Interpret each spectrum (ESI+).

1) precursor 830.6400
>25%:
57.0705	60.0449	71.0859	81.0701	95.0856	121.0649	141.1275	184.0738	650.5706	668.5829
By mass alone: 121.0649 C8H9O+, 95.0856 C7H11+, 81.0701 C6H9+, 71.0859 C5H11+, 60.0449 C2H6NO+, 57.0705 C4H9+. tR 6.9 min.

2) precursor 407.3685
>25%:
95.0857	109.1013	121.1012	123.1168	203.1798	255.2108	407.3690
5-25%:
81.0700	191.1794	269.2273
Candidate ion formulas, none certain: C30H47+ (100% of fragment height). Under C30H47+: fragments: 269.2273 C20H29+, 255.2108 C19H27+, 203.1798 C15H23+, 191.1794 C14H23+, 123.1168 C9H15+, 109.1013 C8H13+, 95.0857 C7H11+, 81.0700 C6H9+. tR 7.0 min.

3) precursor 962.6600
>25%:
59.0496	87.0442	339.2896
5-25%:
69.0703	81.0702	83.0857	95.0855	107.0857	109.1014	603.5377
By mass alone: 109.1014 C8H13+, 107.0857 C8H11+, 95.0855 C7H11+, 87.0442 C4H7O2+, 83.0857 C6H11+, 81.0702 C6H9+, 69.0703 C5H9+, 59.0496 C3H7O+. tR 7.3 min.

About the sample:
Organism or sample type: Homo sapiens
Instrument: Q Exactive
Study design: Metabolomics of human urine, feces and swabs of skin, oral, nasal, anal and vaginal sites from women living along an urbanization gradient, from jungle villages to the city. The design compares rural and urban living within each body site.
Method: C18 positive ESI, Q Exactive
Material: oral cavity
Clinical group: healthy
Extract: ethanol-water (9:1)
Data set: Amerindians UrbanizationGradient
